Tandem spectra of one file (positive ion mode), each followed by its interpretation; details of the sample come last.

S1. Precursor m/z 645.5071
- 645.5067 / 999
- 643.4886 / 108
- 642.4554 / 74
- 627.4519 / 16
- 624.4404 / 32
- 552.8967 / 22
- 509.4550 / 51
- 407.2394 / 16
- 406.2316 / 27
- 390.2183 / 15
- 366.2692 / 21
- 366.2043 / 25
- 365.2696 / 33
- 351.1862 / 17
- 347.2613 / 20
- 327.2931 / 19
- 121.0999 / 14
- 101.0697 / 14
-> Best ion formula, uncertain: C40H69O6+. This scan alone may not settle the call. Eluted at 12.2 min.

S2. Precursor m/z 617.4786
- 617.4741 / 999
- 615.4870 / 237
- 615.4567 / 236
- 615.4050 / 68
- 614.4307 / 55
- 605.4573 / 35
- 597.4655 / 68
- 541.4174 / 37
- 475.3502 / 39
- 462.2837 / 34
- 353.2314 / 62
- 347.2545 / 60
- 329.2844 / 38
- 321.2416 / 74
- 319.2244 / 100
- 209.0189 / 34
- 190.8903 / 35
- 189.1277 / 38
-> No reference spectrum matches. No confident formula. Eluted at 12.0 min.

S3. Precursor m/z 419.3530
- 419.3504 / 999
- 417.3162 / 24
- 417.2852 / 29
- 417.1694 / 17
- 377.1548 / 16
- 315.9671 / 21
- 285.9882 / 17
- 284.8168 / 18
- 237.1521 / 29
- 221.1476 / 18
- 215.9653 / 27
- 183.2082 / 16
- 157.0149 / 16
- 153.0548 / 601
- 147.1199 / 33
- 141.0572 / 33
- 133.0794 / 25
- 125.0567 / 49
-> Best ion formula, uncertain: C27H47O3+. This scan alone may not settle the call. (p = 0.84). Eluted at 12.5 min.
Annotated peaks: 153.0548 = C8H9O3+ | 419.3504 = precursor

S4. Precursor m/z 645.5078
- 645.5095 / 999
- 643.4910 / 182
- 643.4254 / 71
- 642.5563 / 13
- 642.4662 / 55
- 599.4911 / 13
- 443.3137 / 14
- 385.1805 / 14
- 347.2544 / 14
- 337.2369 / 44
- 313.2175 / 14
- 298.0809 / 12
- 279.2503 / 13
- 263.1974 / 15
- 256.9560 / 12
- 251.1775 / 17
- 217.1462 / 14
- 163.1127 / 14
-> Best ion formula, uncertain: C40H69O6+. Eluted at 12.6 min.

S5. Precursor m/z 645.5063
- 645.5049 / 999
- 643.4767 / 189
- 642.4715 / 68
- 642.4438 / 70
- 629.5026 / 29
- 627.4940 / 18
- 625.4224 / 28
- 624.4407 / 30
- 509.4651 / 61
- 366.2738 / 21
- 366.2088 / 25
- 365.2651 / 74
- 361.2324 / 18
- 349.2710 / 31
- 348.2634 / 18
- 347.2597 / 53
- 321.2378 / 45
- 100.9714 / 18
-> Best ion formula, uncertain: C40H69O6+. This scan alone may not settle the call. Eluted at 12.2 min.

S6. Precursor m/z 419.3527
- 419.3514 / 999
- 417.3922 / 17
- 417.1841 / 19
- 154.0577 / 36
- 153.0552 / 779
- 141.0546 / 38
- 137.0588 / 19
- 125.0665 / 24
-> Best ion formula, uncertain: C27H47O3+. This scan alone may not settle the call. (p = 0.84). Eluted at 12.5 min.
Annotated peaks: 141.0546 = C7H9O3+ | 153.0552 = C8H9O3+ | 419.3514 = precursor

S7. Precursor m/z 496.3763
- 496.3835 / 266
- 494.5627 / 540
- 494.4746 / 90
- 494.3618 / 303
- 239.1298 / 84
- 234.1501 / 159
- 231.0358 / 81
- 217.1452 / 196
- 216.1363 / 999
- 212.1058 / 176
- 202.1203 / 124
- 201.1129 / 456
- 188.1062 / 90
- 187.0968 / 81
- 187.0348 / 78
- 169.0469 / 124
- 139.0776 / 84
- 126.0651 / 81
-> Best ion formula, uncertain: C32H50NO3+. This scan alone may not settle the call. Eluted at 12.3 min.

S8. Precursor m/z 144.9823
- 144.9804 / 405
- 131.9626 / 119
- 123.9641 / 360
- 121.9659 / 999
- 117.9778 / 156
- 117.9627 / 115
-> Reads as inorganic or metal-containing ion. (p = 0.80). Eluted at 12.5 min.

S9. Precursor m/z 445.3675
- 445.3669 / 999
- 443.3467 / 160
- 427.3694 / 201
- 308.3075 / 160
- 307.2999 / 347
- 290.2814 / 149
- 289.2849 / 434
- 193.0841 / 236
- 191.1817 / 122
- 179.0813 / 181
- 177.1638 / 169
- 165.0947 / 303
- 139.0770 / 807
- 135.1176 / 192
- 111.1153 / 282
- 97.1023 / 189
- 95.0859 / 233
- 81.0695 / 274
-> Best ion formula, uncertain: C29H49O3+. Eluted at 12.3 min.

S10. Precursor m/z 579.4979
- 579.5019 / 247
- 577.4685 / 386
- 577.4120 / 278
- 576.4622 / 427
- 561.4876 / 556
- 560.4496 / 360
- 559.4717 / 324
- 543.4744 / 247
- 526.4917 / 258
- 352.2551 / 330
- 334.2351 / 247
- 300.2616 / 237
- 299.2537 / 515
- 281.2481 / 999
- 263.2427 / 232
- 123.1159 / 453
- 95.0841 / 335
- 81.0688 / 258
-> Best ion formula, uncertain: C36H67O5+. Eluted at 12.4 min.

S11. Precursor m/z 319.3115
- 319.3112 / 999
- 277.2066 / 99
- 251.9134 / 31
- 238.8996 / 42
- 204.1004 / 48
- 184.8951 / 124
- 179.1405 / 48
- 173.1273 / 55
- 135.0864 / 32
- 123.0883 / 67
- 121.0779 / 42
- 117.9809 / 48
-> Best ion formula, uncertain: C21H39N2+. This scan alone may not settle the call. Eluted at 12.3 min.

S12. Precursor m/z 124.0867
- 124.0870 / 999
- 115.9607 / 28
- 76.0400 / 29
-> Best ion formula, uncertain: C6H10N3+. This scan alone may not settle the call. Eluted at 12.0 min.

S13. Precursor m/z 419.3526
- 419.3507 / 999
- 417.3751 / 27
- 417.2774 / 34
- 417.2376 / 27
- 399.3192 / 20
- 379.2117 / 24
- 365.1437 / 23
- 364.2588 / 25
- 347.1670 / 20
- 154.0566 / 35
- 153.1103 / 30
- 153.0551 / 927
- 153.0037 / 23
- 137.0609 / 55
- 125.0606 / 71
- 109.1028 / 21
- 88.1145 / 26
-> Best ion formula, uncertain: C27H47O3+. This scan alone may not settle the call. (p = 0.86). Eluted at 12.4 min.
Annotated peaks: 125.0606 = C7H9O2+ | 153.0551 = C8H9O3+ | 419.3507 = precursor

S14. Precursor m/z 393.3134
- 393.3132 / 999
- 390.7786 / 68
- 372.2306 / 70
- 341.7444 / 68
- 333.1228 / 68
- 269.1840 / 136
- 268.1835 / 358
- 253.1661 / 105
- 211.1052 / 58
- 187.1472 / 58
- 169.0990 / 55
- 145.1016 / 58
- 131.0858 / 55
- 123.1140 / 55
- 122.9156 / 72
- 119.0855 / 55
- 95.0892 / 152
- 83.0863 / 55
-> Best ion formula, uncertain: C28H41O+. This scan alone may not settle the call. Eluted at 12.4 min.

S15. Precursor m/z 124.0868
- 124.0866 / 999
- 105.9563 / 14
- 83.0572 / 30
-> Ion formula C6H10N3+; adduct and structure open. This scan alone may not settle the call. Eluted at 12.0 min.

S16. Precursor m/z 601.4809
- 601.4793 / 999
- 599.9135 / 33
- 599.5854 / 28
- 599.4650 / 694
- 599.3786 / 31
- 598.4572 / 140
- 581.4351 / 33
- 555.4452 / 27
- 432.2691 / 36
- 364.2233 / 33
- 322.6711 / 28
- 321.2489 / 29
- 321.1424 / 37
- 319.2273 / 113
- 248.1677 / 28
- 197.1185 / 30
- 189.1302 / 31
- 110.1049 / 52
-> Ion formula C36H66NaO5+; adduct and structure open. Another ion of the same compound would help confirm this. Eluted at 12.4 min.

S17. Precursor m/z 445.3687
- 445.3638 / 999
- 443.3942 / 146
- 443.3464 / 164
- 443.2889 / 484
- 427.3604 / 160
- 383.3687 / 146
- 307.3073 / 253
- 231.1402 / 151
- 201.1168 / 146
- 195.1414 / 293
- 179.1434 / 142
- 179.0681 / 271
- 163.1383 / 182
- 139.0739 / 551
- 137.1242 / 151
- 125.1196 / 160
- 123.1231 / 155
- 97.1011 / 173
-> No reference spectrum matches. No confident formula. Fragments with one fitting formula: 97.1011 C7H13+. Eluted at 12.2 min.

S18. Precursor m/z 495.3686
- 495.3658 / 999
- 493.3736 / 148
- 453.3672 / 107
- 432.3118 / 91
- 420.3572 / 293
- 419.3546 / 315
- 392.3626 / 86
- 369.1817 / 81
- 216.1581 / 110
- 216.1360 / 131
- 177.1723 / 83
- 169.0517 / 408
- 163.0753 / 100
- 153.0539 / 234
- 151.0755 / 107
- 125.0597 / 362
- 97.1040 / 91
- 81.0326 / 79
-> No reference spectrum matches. Ranked ion formulas (unconfirmed): C30H47N4O2+ (70% of fragment height). Fragments with one fitting formula: 125.0597 C7H9O2+. Eluted at 12.2 min.

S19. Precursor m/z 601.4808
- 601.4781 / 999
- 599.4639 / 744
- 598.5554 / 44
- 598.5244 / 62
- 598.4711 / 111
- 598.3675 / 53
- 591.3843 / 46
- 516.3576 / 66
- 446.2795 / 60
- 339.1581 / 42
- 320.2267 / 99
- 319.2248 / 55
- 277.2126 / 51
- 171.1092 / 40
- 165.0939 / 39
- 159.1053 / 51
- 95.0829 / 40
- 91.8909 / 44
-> Ion formula C36H66NaO5+; adduct and structure open. Another ion of the same compound would help confirm this. Eluted at 12.4 min.

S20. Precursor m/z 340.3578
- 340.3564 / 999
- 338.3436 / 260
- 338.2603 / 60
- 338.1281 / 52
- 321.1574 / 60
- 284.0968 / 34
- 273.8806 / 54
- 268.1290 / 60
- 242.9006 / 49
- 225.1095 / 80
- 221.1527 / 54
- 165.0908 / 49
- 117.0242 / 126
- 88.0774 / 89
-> Best ion formula, uncertain: C22H46NO+. This scan alone may not settle the call. Eluted at 11.9 min.

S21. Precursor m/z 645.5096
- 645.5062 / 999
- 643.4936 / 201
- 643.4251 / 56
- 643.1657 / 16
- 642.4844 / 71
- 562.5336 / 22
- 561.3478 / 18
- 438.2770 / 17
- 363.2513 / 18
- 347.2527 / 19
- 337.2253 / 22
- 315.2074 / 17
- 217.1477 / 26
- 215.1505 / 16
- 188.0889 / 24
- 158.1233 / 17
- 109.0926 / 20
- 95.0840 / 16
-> Best ion formula, uncertain: C40H69O6+. This scan alone may not settle the call. Eluted at 12.5 min.

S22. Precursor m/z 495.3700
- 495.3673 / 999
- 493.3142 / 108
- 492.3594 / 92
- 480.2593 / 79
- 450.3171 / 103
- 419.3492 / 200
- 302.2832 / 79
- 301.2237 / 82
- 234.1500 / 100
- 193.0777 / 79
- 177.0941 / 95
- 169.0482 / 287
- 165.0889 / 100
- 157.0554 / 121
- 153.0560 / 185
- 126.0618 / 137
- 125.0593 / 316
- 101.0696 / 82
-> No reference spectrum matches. No confident formula. Eluted at 12.2 min.

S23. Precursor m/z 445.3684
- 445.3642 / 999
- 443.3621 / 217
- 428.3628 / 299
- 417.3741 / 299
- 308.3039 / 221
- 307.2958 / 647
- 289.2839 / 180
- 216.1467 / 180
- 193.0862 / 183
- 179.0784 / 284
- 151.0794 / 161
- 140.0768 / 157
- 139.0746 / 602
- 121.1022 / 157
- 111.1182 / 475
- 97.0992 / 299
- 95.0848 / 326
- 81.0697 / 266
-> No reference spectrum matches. No confident formula. Neutral losses: CO to 417.3741. Fragments with one fitting formula: 81.0697 C6H9+. Eluted at 12.2 min.

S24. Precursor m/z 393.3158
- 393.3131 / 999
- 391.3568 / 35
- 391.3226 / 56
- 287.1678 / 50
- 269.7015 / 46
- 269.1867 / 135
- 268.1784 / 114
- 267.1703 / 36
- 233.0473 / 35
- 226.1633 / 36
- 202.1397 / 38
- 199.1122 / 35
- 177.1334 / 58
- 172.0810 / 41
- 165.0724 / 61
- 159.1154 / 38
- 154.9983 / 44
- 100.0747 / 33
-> Best ion formula, uncertain: C28H41O+. This scan alone may not settle the call. Eluted at 12.5 min.

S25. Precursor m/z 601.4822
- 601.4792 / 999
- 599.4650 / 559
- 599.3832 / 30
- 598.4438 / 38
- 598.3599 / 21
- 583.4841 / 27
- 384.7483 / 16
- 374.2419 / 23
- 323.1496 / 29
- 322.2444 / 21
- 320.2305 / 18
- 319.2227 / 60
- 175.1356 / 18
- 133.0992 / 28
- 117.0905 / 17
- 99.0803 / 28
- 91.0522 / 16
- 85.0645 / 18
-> Ion formula C36H66NaO5+; adduct and structure open. Another ion of the same compound would help confirm this. Eluted at 12.4 min.

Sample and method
Source: Mus musculus
Instrument: maXis
Study design: Fecal metabolomics of mice on high-fat or normal chow diet across NAFLD, NASH and HCC models, including knockouts of immune genes (Iga, Cd8a, Rag1) and antibiotic treatment. The design compares immune-deficient mice with wild-type controls and diets.
Time: 4 months
Antibiotics: none
Extract: ethanol-water (9:1)
Strain: FVB
Health: no IgA
Method: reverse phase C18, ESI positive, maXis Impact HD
Treatment: normal chow diet
Material: feces
Project: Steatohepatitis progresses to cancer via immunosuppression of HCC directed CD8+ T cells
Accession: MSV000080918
